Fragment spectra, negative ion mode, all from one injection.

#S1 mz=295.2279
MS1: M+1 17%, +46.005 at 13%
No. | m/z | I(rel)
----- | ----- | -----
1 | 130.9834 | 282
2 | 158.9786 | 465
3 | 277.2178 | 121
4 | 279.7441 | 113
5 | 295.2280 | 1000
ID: Ion formula probably C18H31O3-. RT = 0.2 min Energy setting: 30.

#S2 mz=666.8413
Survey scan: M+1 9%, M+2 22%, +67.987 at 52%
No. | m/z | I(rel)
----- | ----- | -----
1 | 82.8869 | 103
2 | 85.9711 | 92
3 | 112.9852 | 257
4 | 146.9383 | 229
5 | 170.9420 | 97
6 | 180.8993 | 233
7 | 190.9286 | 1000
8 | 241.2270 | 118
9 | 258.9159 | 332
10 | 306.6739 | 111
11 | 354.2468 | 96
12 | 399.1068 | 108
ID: Likely inorganic or metal-containing ion. RT = 0.2 min Energy setting: 30.

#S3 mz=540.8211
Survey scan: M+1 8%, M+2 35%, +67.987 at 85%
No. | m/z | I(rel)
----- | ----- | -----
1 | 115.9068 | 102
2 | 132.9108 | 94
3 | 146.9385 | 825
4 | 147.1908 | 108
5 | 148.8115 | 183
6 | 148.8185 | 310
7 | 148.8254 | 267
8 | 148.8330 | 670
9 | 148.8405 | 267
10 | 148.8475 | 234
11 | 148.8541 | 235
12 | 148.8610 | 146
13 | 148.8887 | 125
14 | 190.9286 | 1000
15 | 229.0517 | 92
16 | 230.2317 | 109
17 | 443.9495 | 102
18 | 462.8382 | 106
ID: Likely inorganic or metal-containing ion. RT = 0.2 min Energy setting: 30.

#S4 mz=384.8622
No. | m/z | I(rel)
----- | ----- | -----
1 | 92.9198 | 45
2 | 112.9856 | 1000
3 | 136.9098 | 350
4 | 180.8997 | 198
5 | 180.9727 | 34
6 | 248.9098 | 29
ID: Likely inorganic or metal-containing ion. The spectrum may be mixed. RT = 0.2 min Energy setting: 30.

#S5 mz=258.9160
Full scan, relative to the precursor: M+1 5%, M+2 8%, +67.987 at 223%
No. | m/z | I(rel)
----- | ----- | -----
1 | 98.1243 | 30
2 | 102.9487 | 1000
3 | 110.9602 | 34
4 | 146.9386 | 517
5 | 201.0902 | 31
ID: Likely inorganic or metal-containing ion. RT = 0.3 min Energy setting: 30.

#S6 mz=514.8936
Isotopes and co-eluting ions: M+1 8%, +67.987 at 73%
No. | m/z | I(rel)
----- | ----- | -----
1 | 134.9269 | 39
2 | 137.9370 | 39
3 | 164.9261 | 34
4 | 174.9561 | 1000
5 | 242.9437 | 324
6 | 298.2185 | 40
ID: Likely inorganic or metal-containing ion. RT = 0.3 min Energy setting: 30.

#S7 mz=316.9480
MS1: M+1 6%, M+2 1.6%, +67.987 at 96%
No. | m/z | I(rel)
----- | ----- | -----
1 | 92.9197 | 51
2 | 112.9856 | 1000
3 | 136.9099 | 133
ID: Likely inorganic or metal-containing ion. RT = 0.3 min Energy setting: 30.

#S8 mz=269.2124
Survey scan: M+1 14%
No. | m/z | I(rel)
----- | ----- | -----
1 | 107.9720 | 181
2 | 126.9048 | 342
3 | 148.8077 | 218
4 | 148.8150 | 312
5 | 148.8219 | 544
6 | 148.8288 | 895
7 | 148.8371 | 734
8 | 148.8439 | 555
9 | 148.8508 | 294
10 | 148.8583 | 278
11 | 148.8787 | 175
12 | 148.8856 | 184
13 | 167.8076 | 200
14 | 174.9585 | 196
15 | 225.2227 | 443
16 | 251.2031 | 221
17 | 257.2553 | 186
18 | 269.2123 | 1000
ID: Likely inorganic or metal-containing ion. RT = 0.3 min Energy setting: 30.

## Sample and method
Species: Helicoverpa armigera
MS platform: Thermo Fusion Tribrid Orbitrap
Sample: method: negative mode; time: mid response (12-24 h); material: whole larvae; treatment: artificial diet with rCanPI-7 protease inhibitor; medium: artificial diet; chromatography: Reversed phase; ACQUITY UPLC HSS T3 (100 x 2.1mm,1.8um)
Project: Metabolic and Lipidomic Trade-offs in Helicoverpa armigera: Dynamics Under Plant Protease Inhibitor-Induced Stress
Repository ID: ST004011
